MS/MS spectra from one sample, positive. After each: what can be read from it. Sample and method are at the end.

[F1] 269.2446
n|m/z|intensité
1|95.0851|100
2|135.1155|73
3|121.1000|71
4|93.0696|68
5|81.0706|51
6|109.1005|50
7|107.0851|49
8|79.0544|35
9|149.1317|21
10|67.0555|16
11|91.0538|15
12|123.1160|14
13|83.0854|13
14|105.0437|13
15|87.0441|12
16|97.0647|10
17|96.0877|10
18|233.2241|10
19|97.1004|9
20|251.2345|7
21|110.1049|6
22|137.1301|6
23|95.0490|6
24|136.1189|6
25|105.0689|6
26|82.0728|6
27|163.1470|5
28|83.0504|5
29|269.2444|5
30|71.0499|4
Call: Ion formula probably C17H33O2+. A better scan would help confirm this. Confidence 0.90. Eluted at 420 s.
Peak formulas, by exact mass: 67.0555 = C5H7+; 71.0499 = C4H7O+; 79.0544 = C6H7+; 81.0706 = C6H9+; 83.0504 = C5H7O+; 83.0854 = C6H11+; 87.0441 = C4H7O2+; 91.0538 = C7H7+; 93.0696 = C7H9+; 95.0490 = C6H7O+; 95.0851 = C7H11+; 97.0647 = C6H9O+; 97.1004 = C7H13+; 105.0689 = C8H9+; 107.0851 = C8H11+; 109.1005 = C8H13+; 121.1000 = C9H13+; 123.1160 = C9H15+; 135.1155 = C10H15+; 233.2241 = C17H29+; 251.2345 = C17H31O+; 269.2444 = precursor

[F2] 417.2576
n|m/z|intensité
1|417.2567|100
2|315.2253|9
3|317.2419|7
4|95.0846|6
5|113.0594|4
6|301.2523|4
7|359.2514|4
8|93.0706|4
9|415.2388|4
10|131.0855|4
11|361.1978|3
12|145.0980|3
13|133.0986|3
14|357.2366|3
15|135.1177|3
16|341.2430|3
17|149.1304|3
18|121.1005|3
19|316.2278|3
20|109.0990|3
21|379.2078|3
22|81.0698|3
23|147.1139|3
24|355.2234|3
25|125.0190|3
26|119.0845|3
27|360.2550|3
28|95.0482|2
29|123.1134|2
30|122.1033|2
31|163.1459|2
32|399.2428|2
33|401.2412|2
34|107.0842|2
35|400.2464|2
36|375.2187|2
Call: Candidate ion formulas, none certain: C20H37N2O7+ (score 0.27, explains 82%). Neutral losses: C4H8 to 361.1978, C2H4O2 to 357.2366. Fragments with one fitting formula: 135.1177 C10H15+, 93.0706 C7H9+. Eluted at 421 s.

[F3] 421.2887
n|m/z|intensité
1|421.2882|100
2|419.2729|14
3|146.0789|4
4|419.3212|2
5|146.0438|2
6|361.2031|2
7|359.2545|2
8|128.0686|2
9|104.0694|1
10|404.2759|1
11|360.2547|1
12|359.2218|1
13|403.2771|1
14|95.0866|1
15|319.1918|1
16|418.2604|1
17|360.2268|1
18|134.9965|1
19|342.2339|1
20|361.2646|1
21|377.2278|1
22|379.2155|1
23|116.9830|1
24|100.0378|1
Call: Fragments with one fitting formula: 104.0694 C4H10NO2+, 95.0866 C7H11+. Eluted at 423 s.

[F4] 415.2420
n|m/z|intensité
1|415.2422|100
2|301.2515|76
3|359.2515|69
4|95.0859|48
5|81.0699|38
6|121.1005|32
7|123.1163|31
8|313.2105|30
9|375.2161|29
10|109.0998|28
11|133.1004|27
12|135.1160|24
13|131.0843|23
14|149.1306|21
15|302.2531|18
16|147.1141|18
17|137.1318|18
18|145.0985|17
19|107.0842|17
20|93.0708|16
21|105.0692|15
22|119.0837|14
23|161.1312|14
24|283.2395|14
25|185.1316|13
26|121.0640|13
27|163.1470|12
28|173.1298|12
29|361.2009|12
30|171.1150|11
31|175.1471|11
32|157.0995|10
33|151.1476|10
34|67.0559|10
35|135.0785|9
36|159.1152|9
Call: Likely formula C23H36O5 ([M+Na]+, ion C23H36NaO5+). A better scan would help confirm this. Confidence 0.79. Eluted at 428 s.
Peak formulas, by exact mass: 67.0559 = C5H7+; 81.0699 = C6H9+; 93.0708 = C7H9+; 95.0859 = C7H11+; 123.1163 = C9H15+; 151.1476 = C11H19+; 313.2105 = C19H30NaO2+; 359.2515 = C21H36NaO3+; 415.2422 = precursor

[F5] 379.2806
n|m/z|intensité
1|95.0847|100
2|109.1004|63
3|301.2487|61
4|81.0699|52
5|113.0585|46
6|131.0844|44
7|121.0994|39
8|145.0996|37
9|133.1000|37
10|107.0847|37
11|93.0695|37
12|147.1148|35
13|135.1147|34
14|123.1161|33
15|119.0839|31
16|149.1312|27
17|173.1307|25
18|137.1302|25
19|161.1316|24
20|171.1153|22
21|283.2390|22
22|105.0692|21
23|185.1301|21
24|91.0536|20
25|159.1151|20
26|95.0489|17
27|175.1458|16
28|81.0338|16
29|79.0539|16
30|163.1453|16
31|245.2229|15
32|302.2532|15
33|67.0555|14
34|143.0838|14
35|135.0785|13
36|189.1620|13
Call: Likely formula C23H38O4 ([M+H]+, ion C23H39O4+). A better scan would help confirm this. Confidence 0.77. Eluted at 430 s.
Structure candidates for C23H38O4 [M+H]+, most likely first: Persenone A, CCCCCC=CCC=CCCCCCC=CC(=O)CC(O)COC(C)=O 16%; none of these 84%
Peak formulas, by exact mass: 67.0555 = C5H7+; 79.0539 = C6H7+; 81.0338 = C5H5O+; 81.0699 = C6H9+; 91.0536 = C7H7+; 93.0695 = C7H9+; 95.0489 = C6H7O+; 95.0847 = C7H11+; 105.0692 = C8H9+; 107.0847 = C8H11+; 109.1004 = C8H13+; 113.0585 = C6H9O2+; 119.0839 = C9H11+; 121.0994 = C9H13+; 123.1161 = C9H15+; 131.0844 = C10H11+; 133.1000 = C10H13+; 135.0785 = C9H11O+; 143.0838 = C11H11+; 145.0996 = C11H13+; 147.1148 = C11H15+; 149.1312 = C11H17+; 159.1151 = C12H15+; 161.1316 = C12H17+; 171.1153 = C13H15+; 173.1307 = C13H17+; 189.1620 = C14H21+; 283.2390 = C21H31+

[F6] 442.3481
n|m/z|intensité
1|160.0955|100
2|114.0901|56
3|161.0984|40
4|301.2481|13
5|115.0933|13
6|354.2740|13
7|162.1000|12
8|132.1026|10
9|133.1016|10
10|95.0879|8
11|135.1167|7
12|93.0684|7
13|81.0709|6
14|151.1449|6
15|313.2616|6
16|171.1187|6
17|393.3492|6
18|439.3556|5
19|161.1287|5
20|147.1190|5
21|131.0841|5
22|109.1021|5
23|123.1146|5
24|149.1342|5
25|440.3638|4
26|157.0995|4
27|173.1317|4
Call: Fragments with one fitting formula: 133.1016 C10H13+, 81.0709 C6H9+. Eluted at 433 s.

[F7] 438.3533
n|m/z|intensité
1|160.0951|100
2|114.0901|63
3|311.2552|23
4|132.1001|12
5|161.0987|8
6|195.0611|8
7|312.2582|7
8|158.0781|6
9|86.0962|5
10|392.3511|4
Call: Likely formula C26H47NO4 ([M+H]+, ion C26H48NO4+). Confidence 0.82. Eluted at 434 s.
Peak formulas, by exact mass: 86.0962 = C5H12N+; 114.0901 = C6H12NO+; 132.1001 = C6H14NO2+; 160.0951 = C7H14NO3+; 311.2552 = C19H35O3+; 392.3511 = C25H46NO2+

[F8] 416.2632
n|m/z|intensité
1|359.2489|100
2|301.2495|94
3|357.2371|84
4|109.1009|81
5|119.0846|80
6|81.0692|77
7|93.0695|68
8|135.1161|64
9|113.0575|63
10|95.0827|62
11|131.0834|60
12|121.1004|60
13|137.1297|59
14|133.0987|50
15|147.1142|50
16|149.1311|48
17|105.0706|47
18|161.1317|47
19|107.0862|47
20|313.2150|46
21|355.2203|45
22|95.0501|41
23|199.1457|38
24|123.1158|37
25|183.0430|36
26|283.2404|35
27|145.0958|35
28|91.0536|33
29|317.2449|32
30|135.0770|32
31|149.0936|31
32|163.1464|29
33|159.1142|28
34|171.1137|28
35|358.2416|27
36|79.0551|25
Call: Fragments with one fitting formula: 145.0958 C6H13N2O2+, 107.0862 C8H11+, 79.0551 C6H7+. Eluted at 435 s.

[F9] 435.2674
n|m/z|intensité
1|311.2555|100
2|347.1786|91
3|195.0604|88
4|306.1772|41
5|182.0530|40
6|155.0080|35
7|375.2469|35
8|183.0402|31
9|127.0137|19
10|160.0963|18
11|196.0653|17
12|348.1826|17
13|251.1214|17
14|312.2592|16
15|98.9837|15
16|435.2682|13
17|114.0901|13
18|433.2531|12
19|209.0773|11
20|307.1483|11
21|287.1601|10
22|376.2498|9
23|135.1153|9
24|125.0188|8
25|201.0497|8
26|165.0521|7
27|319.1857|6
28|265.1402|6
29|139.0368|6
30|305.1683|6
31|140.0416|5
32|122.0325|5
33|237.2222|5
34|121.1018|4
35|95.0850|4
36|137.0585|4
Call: Ion formula probably C23H40NaO6+. A better scan would help confirm this. Confidence 0.71. Eluted at 436 s.
Peak formulas, by exact mass: 95.0850 = C7H11+; 121.1018 = C9H13+; 139.0368 = C5H8NaO3+; 165.0521 = C7H10NaO3+; 195.0604 = C8H12NaO4+; 209.0773 = C9H14NaO4+; 237.2222 = C16H29O+; 287.1601 = C16H24NaO3+; 307.1483 = C15H24NaO5+; 319.1857 = C17H28NaO4+; 347.1786 = C18H28NaO5+; 375.2469 = C21H36NaO4+; 435.2682 = precursor

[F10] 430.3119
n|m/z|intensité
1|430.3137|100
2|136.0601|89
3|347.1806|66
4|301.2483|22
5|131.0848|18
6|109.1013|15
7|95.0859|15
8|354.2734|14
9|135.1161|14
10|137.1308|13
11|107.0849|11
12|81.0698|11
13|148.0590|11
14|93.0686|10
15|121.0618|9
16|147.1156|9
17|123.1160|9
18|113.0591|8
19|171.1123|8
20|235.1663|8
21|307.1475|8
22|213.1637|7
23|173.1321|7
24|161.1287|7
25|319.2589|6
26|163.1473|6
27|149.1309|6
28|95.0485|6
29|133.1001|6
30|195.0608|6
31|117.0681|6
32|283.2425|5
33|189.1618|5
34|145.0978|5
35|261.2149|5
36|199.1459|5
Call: Ion formula probably C23H44NO6+. Another ion of the same compound would help confirm this. Confidence 0.58. Eluted at 438 s.
Peak formulas, by exact mass: 81.0698 = C6H9+; 93.0686 = C7H9+; 95.0485 = C6H7O+; 95.0859 = C7H11+; 107.0849 = C8H11+; 109.1013 = C8H13+; 113.0591 = C6H9O2+; 117.0681 = C9H9+; 123.1160 = C9H15+; 131.0848 = C10H11+; 133.1001 = C10H13+; 135.1161 = C10H15+; 137.1308 = C10H17+; 147.1156 = C11H15+; 149.1309 = C11H17+; 163.1473 = C12H19+; 173.1321 = C13H17+; 189.1618 = C14H21+; 199.1459 = C15H19+; 213.1637 = C16H21+; 235.1663 = C15H23O2+; 283.2425 = C21H31+; 430.3137 = precursor

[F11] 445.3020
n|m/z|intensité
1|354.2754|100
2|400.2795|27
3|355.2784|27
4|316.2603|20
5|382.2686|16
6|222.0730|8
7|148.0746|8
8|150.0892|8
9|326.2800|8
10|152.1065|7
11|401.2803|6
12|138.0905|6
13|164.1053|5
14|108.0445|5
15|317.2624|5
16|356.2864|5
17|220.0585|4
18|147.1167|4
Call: Neutral losses: CH3NO to 400.2795, C5H7NO3 to 316.2603. Eluted at 439 s.

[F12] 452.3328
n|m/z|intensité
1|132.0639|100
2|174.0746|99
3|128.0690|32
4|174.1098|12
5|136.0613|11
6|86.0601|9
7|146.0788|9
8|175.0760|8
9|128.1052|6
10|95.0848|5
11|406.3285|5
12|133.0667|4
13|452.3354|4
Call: Fragments with one fitting formula: 132.0639 C5H10NO3+, 86.0601 C4H8NO+. Eluted at 440 s.

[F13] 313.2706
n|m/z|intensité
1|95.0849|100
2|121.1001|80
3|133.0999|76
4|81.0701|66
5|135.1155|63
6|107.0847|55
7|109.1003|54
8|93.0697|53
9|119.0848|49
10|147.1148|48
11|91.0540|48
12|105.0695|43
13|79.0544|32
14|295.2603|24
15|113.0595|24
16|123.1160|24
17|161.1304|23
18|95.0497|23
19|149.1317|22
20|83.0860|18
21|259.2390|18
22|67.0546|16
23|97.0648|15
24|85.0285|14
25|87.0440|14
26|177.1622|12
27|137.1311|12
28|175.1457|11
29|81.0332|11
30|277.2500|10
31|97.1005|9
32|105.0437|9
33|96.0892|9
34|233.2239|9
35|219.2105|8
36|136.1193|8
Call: Ion formula probably C19H37O3+. Another ion of the same compound would help confirm this. Confidence 0.80. Eluted at 442 s.
Peak formulas, by exact mass: 67.0546 = C5H7+; 79.0544 = C6H7+; 81.0332 = C5H5O+; 81.0701 = C6H9+; 83.0860 = C6H11+; 85.0285 = C4H5O2+; 87.0440 = C4H7O2+; 91.0540 = C7H7+; 93.0697 = C7H9+; 95.0497 = C6H7O+; 95.0849 = C7H11+; 97.0648 = C6H9O+; 97.1005 = C7H13+; 105.0695 = C8H9+; 107.0847 = C8H11+; 109.1003 = C8H13+; 113.0595 = C6H9O2+; 119.0848 = C9H11+; 121.1001 = C9H13+; 123.1160 = C9H15+; 133.0999 = C10H13+; 135.1155 = C10H15+; 137.1311 = C10H17+; 149.1317 = C11H17+; 161.1304 = C12H17+; 219.2105 = C16H27+; 233.2239 = C17H29+; 259.2390 = C19H31+; 277.2500 = C19H33O+; 295.2603 = C19H35O2+

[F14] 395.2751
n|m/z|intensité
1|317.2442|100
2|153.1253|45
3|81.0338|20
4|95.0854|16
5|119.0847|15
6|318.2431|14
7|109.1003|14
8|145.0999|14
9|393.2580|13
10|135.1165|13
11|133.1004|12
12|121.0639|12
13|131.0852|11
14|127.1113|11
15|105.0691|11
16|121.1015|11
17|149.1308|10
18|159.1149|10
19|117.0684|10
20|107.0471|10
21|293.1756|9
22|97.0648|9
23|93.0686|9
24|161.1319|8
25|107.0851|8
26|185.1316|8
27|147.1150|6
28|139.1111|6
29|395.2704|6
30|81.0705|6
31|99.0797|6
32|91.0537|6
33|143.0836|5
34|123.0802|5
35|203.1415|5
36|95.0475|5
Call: Likely formula C23H38O5 ([M+H]+, ion C23H39O5+). Confidence 0.72. Eluted at 443 s.
Peak formulas, by exact mass: 81.0338 = C5H5O+; 81.0705 = C6H9+; 91.0537 = C7H7+; 93.0686 = C7H9+; 95.0475 = C6H7O+; 95.0854 = C7H11+; 97.0648 = C6H9O+; 99.0797 = C6H11O+; 105.0691 = C8H9+; 107.0851 = C8H11+; 109.1003 = C8H13+; 117.0684 = C9H9+; 119.0847 = C9H11+; 121.0639 = C8H9O+; 121.1015 = C9H13+; 123.0802 = C8H11O+; 127.1113 = C8H15O+; 131.0852 = C10H11+; 133.1004 = C10H13+; 135.1165 = C10H15+; 139.1111 = C9H15O+; 143.0836 = C11H11+; 145.0999 = C11H13+; 147.1150 = C11H15+; 149.1308 = C11H17+; 159.1149 = C12H15+; 161.1319 = C12H17+; 185.1316 = C14H17+; 203.1415 = C14H19O+; 293.1756 = C17H25O4+; 317.2442 = C21H33O2+

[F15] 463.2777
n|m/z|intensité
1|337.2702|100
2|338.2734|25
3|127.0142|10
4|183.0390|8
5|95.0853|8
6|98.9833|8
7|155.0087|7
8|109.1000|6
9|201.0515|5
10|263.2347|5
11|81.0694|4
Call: Tentatively CCCCCC=CCC=CCCCCCCCC(=O)OCC(O)COP(=O)(O)OCC or a related isomer (C23H43O7P, [M+H]+). Class: Glycerophospholipids. Confidence 0.53. Eluted at 446 s.
Structure candidates for C23H43O7P [M+H]+, most likely first: CCCCCC=CCC=CCCCCCCCC(=O)OCC(O)COP(=O)(O)OCC 41%; CCCCCC=CCC=CCCCCCCCC(=O)OC(CO)COP(=O)(O)OCC (in silico) 5%; none of these 54%
Peak formulas, by exact mass: 81.0694 = C6H9+; 95.0853 = C7H11+; 98.9833 = H4O4P+; 109.1000 = C8H13+; 127.0142 = C2H8O4P+; 155.0087 = C3H8O5P+; 201.0515 = C5H14O6P+; 263.2347 = C18H31O+; 337.2702 = C21H37O3+

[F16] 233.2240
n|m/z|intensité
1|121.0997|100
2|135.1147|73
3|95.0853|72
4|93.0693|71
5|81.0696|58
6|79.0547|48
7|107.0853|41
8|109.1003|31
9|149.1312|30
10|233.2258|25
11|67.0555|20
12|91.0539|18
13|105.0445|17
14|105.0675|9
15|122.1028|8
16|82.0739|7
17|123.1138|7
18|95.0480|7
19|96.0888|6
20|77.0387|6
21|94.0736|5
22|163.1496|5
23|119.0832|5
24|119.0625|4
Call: Ion formula probably C17H29+. Confidence 0.83. Eluted at 451 s.
Peak formulas, by exact mass: 67.0555 = C5H7+; 77.0387 = C6H5+; 79.0547 = C6H7+; 81.0696 = C6H9+; 91.0539 = C7H7+; 93.0693 = C7H9+; 95.0853 = C7H11+; 107.0853 = C8H11+; 109.1003 = C8H13+; 121.0997 = C9H13+; 149.1312 = C11H17+; 163.1496 = C12H19+; 233.2258 = precursor

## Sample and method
Source given for the study: food metagenome
Mass spectrometer: maXis
Preparation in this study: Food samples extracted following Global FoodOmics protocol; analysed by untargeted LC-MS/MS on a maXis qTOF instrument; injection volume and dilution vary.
This injection: material: avocado; method: dilution 1x
Study: GFOP - subsets - Qemistree
